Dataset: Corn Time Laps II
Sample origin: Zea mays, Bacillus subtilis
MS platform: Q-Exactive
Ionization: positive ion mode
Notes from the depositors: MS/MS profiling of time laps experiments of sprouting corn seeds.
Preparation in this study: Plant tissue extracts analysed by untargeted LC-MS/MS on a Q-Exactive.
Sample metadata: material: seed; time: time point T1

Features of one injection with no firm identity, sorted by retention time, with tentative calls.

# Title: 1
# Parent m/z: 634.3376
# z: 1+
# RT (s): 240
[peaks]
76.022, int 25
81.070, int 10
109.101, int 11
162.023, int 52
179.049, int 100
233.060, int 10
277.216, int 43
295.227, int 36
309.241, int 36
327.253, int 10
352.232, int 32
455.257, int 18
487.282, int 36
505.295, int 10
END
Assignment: Best ion formula, uncertain: C29H52N3O10S+.
Fragment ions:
  76.022: C2H6NS+
  81.070: C6H9+
  109.101: C8H13+
  162.023: C5H8NO3S+
  277.216: C18H29O2+
  295.227: C18H31O3+
  327.253: C19H35O4+
  505.295: C24H45N2O7S+
Candidates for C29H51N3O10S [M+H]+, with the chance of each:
  CCCCCC(O)C(CC(=O)CCCCCCCCC(=O)OC)SCC(NC(=O)CCC(N)C(=O)O)C(=O)NCC(=O)O (in silico) 0.08
  CCCCCCC(=O)CC(SCC(NC(=O)CCC(N)C(=O)O)C(=O)NCC(=O)O)C(O)CCCCCCCC(=O)OC (in silico) 0.04
  something else 0.88

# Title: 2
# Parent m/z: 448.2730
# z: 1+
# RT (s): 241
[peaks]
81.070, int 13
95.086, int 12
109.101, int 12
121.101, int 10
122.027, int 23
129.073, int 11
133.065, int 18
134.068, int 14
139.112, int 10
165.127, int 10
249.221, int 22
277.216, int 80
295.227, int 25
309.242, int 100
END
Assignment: Best ion formula, uncertain: C22H42NO6S+.
Fragment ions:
  81.070: C6H9+
  95.086: C7H11+
  109.101: C8H13+
  121.101: C9H13+
  122.027: C3H8NO2S+
  129.073: C7H13S+
  133.065: C9H9O+
  139.112: C9H15O+
  165.127: C11H17O+
  249.221: C17H29O+
  277.216: C18H29O2+
  295.227: C18H31O3+
  309.242: C19H33O3+

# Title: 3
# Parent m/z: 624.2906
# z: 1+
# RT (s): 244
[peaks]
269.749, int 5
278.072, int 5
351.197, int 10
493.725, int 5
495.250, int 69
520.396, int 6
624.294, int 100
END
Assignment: Best ion formula, uncertain: C28H47N3NaO9S+. Likely class: Carboxylic acids and derivatives. This scan alone may not settle the call.
Fragment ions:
  495.250: C23H40N2NaO6S+
  624.294: C28H47N3NaO9S+ (precursor)
